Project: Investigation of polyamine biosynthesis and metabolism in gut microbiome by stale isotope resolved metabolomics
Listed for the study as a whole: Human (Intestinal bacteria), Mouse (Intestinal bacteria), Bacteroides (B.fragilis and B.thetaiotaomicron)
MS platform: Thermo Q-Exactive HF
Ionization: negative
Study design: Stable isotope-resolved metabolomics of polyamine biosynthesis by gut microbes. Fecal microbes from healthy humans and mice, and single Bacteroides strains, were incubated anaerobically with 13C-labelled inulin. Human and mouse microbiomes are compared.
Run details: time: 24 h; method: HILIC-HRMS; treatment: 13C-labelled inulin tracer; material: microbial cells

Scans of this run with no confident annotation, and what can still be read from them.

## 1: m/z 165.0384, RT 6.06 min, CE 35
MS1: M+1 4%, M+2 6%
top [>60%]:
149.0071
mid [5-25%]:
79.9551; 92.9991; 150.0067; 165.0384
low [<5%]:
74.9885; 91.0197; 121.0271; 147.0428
Formula candidates: C9H9OS- (score 0.32, explains 45%). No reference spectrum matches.

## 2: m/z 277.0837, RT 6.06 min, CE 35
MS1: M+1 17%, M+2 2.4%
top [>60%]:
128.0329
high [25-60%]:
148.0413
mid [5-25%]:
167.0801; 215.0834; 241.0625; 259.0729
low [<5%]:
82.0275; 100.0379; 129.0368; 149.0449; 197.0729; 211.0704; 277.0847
Neutral losses: H2O to 259.0729, 2 H2O to 241.0625, C5H7NO3 to 148.0413. No formula scored well. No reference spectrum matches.

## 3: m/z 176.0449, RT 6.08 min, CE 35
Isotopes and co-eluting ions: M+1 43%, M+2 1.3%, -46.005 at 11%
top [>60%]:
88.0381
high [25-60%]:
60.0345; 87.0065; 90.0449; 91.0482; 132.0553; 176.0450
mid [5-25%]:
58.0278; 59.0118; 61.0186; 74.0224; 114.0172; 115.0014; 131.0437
Neutral losses: CO2 to 132.0553, C3H2O3 to 90.0449. No formula scored well. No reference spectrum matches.

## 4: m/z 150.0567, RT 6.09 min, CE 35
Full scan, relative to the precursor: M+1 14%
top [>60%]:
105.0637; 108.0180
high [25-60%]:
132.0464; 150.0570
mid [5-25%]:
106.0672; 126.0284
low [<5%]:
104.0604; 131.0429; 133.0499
Tentative composition C8H8NO2-. Some main peaks are unassigned, so the spectrum may be mixed.

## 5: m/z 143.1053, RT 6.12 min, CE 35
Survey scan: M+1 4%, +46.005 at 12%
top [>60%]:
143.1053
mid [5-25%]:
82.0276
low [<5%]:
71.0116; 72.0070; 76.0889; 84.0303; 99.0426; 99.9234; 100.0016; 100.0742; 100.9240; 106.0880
Small ions: 76.0889 C2H10N3-. No formula scored well. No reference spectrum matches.

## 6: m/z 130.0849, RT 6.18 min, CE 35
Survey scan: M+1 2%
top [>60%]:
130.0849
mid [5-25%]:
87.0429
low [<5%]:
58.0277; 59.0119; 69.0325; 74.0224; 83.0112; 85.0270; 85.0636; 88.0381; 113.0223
Neutral losses: C3H6 to 88.0381, CH3NO to 85.0636, C2H7N to 85.0270, C4H8 to 74.0224. No formula scored well. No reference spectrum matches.

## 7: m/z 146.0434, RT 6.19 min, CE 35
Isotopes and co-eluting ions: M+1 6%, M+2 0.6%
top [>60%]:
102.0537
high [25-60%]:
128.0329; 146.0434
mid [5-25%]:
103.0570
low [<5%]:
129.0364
Neutral losses: H2O to 128.0329, CO2 to 102.0537. No formula scored well. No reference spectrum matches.

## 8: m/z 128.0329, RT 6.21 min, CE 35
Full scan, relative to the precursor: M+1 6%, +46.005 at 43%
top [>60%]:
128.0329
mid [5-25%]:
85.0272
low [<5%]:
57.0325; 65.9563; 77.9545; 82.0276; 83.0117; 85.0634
Neutral losses: HNCO to 85.0272, CH3NO to 83.0117, CH2O2 to 82.0276. No formula scored well. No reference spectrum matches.

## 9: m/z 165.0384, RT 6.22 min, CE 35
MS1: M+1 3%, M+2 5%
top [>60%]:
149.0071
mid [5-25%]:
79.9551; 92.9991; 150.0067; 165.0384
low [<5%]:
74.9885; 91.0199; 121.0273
Formula candidates: C9H9OS- (score 0.15, explains 39%). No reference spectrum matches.

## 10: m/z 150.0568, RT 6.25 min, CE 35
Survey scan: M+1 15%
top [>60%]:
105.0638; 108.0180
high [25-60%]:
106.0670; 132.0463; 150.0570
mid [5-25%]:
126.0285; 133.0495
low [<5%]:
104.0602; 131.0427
Tentative composition C8H8NO2-. Some main peaks are unassigned, so the spectrum may be mixed.

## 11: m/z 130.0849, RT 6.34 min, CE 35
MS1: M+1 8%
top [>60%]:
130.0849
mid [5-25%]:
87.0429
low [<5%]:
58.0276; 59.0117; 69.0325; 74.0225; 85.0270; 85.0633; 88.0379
Neutral losses: C3H6 to 88.0379, CH3NO to 85.0633, C2H7N to 85.0270. No formula scored well. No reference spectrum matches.

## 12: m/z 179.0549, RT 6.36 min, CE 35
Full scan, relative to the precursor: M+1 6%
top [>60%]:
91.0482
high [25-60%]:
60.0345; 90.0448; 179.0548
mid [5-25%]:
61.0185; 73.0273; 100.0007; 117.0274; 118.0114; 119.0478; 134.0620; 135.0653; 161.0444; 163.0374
Neutral losses: H2O to 161.0444. No formula scored well. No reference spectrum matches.

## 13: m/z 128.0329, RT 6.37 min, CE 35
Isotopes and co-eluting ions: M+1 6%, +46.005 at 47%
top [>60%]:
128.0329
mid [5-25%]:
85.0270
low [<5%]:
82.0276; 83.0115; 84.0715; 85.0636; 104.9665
Neutral losses: HNCO to 85.0270, CH3NO to 83.0115, CH2O2 to 82.0276. No formula scored well. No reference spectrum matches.

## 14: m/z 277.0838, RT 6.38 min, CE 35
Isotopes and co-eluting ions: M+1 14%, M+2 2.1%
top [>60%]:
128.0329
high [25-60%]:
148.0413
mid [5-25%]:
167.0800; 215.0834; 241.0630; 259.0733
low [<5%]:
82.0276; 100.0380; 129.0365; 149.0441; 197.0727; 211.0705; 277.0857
Neutral losses: H2O to 259.0733, 2 H2O to 241.0630, C5H7NO3 to 148.0413. No formula scored well. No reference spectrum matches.

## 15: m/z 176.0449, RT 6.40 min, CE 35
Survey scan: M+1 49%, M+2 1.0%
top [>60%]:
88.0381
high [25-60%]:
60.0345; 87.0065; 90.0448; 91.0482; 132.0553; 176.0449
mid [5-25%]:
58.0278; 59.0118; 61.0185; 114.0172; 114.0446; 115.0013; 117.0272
Neutral losses: CO2 to 132.0553, C3H2O3 to 90.0448. No formula scored well. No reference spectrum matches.

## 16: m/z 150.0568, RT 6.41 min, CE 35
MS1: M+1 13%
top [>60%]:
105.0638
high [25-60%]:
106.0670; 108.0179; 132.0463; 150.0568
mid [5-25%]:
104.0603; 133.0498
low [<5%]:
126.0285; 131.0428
Tentative composition C8H8NO2-. Some main peaks are unassigned, so the spectrum may be mixed.

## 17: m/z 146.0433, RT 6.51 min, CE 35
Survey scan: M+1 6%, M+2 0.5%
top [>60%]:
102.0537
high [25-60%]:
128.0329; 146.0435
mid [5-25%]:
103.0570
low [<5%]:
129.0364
Neutral losses: H2O to 128.0329, CO2 to 102.0537. No formula scored well. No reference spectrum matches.

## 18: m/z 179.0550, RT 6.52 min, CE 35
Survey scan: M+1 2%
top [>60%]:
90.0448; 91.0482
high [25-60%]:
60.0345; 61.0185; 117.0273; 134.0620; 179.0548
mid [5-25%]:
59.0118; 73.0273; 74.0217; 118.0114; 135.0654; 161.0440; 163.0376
Neutral losses: H2O to 161.0440, CO2 to 135.0654. No formula scored well. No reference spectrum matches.

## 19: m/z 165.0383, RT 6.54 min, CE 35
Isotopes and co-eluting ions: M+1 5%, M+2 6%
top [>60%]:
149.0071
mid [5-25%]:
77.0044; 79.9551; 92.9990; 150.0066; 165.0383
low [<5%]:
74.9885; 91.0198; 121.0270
Formula candidates: C9H9OS- (score 0.29, explains 41%). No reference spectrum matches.

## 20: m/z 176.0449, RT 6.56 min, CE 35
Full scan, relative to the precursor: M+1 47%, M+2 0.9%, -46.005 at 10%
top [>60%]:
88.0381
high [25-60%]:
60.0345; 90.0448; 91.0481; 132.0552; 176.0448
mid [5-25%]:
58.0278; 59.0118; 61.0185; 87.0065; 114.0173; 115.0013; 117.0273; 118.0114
Neutral losses: CO2 to 132.0552, C3H2O3 to 90.0448. No formula scored well. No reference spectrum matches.

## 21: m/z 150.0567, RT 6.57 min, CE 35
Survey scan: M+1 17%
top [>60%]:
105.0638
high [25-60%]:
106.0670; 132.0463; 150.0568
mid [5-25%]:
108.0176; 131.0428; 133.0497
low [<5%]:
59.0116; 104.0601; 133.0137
Tentative composition C8H8NO2-.

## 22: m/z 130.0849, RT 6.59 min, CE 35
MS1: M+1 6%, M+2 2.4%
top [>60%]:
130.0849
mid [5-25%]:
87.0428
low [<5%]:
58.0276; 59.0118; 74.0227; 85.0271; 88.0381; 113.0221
Neutral losses: C3H6 to 88.0381, C2H7N to 85.0271, C4H8 to 74.0227. No formula scored well. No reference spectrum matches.

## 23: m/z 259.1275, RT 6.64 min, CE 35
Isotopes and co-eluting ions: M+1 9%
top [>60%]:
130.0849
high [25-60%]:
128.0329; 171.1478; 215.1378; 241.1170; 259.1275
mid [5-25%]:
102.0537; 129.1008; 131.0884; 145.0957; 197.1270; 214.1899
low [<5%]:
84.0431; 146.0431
Neutral losses: H2O to 241.1170, CO2 to 215.1378, C5H7NO3 to 130.0849. No formula scored well. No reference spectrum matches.

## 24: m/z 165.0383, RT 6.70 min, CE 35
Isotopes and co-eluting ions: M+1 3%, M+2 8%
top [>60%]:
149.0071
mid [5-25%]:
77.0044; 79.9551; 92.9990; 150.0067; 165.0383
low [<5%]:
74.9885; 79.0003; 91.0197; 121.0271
Formula candidates: C9H9OS- (score 0.14, explains 35%). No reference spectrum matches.

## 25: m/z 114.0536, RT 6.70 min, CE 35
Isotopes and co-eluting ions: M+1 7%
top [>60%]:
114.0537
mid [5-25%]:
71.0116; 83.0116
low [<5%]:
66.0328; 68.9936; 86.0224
Neutral losses: C2H4 to 86.0224, CH5N to 83.0116. No formula scored well. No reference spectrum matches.

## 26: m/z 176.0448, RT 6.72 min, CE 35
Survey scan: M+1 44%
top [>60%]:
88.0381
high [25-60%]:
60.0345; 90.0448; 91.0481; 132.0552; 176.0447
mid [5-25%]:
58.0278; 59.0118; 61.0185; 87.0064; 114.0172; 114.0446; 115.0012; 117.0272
Neutral losses: CO2 to 132.0552, C3H2O3 to 90.0448. No formula scored well. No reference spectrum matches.

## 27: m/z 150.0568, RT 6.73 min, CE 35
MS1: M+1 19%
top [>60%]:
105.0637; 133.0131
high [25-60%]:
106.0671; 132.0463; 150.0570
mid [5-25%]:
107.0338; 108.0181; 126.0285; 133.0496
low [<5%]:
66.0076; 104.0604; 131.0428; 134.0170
Tentative composition C8H8NO2-. Some main peaks are unassigned, so the spectrum may be mixed.

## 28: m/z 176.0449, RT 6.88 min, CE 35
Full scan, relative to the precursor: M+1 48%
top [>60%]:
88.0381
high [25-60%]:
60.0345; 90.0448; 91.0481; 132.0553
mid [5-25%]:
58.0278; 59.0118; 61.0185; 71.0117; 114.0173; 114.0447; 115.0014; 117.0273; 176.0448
Neutral losses: CO2 to 132.0553, C3H2O3 to 90.0448. No formula scored well. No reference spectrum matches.

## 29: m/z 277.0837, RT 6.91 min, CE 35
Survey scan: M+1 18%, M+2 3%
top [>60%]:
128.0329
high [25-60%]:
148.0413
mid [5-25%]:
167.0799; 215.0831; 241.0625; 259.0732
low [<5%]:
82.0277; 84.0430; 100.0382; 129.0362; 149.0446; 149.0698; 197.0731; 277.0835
Neutral losses: H2O to 259.0732, 2 H2O to 241.0625, C5H7NO3 to 148.0413. No formula scored well. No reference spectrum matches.
